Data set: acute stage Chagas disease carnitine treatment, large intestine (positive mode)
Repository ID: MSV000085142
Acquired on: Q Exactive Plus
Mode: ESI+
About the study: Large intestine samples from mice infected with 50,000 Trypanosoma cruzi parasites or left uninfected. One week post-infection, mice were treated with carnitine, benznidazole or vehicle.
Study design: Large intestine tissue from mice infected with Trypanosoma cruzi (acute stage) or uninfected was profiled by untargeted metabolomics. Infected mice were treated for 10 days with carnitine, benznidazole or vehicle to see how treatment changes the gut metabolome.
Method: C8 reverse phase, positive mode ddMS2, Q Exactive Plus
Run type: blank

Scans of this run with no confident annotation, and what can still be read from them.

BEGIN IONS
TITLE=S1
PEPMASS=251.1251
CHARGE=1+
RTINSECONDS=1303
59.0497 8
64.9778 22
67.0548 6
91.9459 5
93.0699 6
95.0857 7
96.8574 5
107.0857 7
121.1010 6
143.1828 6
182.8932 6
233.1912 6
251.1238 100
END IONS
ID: Fragments with one fitting formula: 121.1010 C9H13+, 107.0857 C8H11+, 95.0857 C7H11+, 93.0699 C7H9+. No confident formula. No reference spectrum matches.

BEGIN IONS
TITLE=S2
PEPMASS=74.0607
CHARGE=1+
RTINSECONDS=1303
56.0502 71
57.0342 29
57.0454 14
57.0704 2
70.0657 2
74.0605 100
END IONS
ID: Best ion formula, uncertain: C3H8NO+.
Structure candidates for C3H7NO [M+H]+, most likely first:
  2-aminoprop-2-en-1-ol, C=C(N)CO 15%
  N-Methylacetamide, CNC(C)=O 11%
  Propanamide, CCC(N)=O 9%
  3-aminoprop-2-en-1-ol, NC=CCO 8%
  Aminoacetone, CC(=O)CN 7%
  other 50%
Annotated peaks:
  74.0605 C3H8NO+ (precursor)
  57.0342 C3H5O+ loss of NH3
  56.0502 C3H6N+ loss of H2O

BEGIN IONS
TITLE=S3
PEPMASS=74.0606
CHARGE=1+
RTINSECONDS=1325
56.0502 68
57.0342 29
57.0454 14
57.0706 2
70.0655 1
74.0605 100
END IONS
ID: Best ion formula, uncertain: C3H8NO+.
Structure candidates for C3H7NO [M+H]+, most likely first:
  2-aminoprop-2-en-1-ol, C=C(N)CO 15%
  N-Methylacetamide, CNC(C)=O 11%
  Propanamide, CCC(N)=O 9%
  3-aminoprop-2-en-1-ol, NC=CCO 8%
  Aminoacetone, CC(=O)CN 7%
  other 50%
Annotated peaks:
  74.0605 C3H8NO+ (precursor)
  57.0342 C3H5O+ loss of NH3
  56.0502 C3H6N+ loss of H2O

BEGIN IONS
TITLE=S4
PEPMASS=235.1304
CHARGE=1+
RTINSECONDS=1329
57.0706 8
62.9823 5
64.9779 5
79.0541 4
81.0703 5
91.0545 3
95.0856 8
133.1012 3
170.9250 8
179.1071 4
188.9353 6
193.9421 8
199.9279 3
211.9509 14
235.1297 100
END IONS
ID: Best ion formula, uncertain: C12H20NaO3+. This spectrum alone may not be enough to confirm it.

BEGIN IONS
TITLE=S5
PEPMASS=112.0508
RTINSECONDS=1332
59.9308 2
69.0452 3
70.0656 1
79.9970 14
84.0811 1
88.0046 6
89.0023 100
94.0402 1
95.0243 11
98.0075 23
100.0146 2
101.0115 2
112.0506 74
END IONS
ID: Best ion formula, uncertain: C4H6N3O+. Some main peaks are unassigned, so the spectrum may be mixed.

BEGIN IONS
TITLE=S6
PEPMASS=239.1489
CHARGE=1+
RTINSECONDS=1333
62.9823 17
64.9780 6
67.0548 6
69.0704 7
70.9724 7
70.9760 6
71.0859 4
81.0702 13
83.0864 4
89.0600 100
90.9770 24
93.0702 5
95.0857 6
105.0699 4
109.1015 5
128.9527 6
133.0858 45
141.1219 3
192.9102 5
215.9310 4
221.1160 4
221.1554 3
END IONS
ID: Best ion formula, uncertain: C10H23O6+.
Structure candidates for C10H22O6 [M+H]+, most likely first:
  pentaethylene glycol, OCCOCCOCCOCCOCCO 32%
  other 68%
Annotated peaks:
  133.0858 C6H13O3+ loss of C4H10O3
  109.1015 C8H13+ loss of C2H10O6
  105.0699 C8H9+ loss of C2H14O6
  95.0857 C7H11+ loss of C3H12O6
  93.0702 C7H9+ loss of C3H14O6
  89.0600 C4H9O2+ loss of C6H14O4
  81.0702 C6H9+ loss of C4H14O6
  69.0704 C5H9+ loss of C5H14O6
  67.0548 C5H7+ loss of C5H16O6

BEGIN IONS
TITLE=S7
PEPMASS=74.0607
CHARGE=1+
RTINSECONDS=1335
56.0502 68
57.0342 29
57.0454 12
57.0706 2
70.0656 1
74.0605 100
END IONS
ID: Best ion formula, uncertain: C3H8NO+.
Structure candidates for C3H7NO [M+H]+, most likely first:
  2-aminoprop-2-en-1-ol, C=C(N)CO 15%
  N-Methylacetamide, CNC(C)=O 11%
  Propanamide, CCC(N)=O 9%
  3-aminoprop-2-en-1-ol, NC=CCO 8%
  Aminoacetone, CC(=O)CN 7%
  other 50%
Annotated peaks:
  74.0605 C3H8NO+ (precursor)
  57.0342 C3H5O+ loss of NH3
  56.0502 C3H6N+ loss of H2O

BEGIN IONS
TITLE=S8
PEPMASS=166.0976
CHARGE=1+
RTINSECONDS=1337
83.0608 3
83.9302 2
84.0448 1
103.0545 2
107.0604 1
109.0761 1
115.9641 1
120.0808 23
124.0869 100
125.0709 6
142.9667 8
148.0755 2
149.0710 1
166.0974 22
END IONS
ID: Ion C8H12N3O+, likely [M+H]+ of C8H11N3O; structure open. Likely class: Organonitrogen compounds.
Annotated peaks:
  166.0974 C8H12N3O+ (precursor)
  125.0709 C6H9N2O+ loss of C2H3N
  124.0869 C6H10N3+ loss of C2H2O

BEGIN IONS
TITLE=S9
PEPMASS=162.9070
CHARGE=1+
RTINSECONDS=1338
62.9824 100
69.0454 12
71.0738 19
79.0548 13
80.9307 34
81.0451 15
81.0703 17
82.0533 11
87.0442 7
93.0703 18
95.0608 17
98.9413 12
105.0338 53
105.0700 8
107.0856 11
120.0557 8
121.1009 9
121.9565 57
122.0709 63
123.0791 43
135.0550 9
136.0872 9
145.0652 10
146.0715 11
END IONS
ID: No confident formula. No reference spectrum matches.

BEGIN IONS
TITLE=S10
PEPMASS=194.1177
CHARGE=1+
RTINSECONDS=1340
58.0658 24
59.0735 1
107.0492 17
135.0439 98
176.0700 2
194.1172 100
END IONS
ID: [M]+ of C11H16NO2; best candidate, uncertain: (4-carboxyphenyl)methyl-trimethylazanium, C[N+](C)(C)Cc1ccc(C(=O)O)cc1.
Structure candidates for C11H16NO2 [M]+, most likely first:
  (4-carboxyphenyl)methyl-trimethylazanium, C[N+](C)(C)Cc1ccc(C(=O)O)cc1 58%
  (3-carboxyphenyl)methyl-trimethylazanium, C[N+](C)(C)Cc1cccc(C(=O)O)c1 6%
  other 36%
Annotated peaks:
  194.1172 C11H16NO2+ (precursor)
  135.0439 C8H7O2+ loss of C3H9N
  107.0492 C7H7O+ loss of C4H9NO
  58.0658 C3H8N+ loss of C8H8O2

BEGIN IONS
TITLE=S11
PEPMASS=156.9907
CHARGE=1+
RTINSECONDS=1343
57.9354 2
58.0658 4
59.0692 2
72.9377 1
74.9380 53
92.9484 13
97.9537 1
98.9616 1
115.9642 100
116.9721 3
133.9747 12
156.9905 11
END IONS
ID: Likely inorganic or metal-containing ion.

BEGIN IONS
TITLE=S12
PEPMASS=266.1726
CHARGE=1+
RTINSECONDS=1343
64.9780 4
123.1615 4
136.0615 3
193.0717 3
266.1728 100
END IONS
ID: Best ion formula, uncertain: C13H25NNaO3+. This ion alone may not settle the call.

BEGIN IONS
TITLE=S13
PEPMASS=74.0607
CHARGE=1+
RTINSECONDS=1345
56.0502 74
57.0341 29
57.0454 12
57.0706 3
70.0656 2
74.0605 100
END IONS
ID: Best ion formula, uncertain: C3H8NO+.
Structure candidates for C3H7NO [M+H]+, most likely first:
  2-aminoprop-2-en-1-ol, C=C(N)CO 15%
  N-Methylacetamide, CNC(C)=O 11%
  Propanamide, CCC(N)=O 9%
  3-aminoprop-2-en-1-ol, NC=CCO 8%
  Aminoacetone, CC(=O)CN 7%
  other 50%
Annotated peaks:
  74.0605 C3H8NO+ (precursor)
  57.0341 C3H5O+ loss of NH3
  56.0502 C3H6N+ loss of H2O

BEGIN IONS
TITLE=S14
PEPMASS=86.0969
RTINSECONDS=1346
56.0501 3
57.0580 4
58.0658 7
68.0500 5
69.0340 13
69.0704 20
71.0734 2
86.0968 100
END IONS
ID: Mass differences fit NH3 to 69.0704, C2H4 to 58.0658. No confident formula. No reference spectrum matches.

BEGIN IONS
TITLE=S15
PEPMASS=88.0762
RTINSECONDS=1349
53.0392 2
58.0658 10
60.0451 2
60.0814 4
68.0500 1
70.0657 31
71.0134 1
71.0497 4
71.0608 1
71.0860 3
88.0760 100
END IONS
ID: Ion C4H10NO+, likely [M+H]+ of C4H9NO; structure open.
Structure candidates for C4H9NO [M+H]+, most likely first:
  2-methylazetidin-2-ol, CC1(O)CCN1 7%
  3-aminobut-3-en-2-ol, C=C(N)C(C)O 5%
  1-imino-2-methylpropan-2-ol, CC(C)(O)C=N 3%
  other 85%
Annotated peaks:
  88.0760 C4H10NO+ (precursor)
  71.0497 C4H7O+ loss of NH3
  70.0657 C4H8N+ loss of H2O
  60.0814 C3H10N+ loss of CO
  60.0451 C2H6NO+ loss of C2H4
  58.0658 C3H8N+ loss of CH2O
  53.0392 C4H5+ loss of H2O + NH3

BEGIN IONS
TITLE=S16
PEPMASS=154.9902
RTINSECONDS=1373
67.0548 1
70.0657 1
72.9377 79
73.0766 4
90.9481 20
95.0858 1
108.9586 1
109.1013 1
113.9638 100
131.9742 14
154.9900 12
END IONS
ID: Likely inorganic or metal-containing ion.
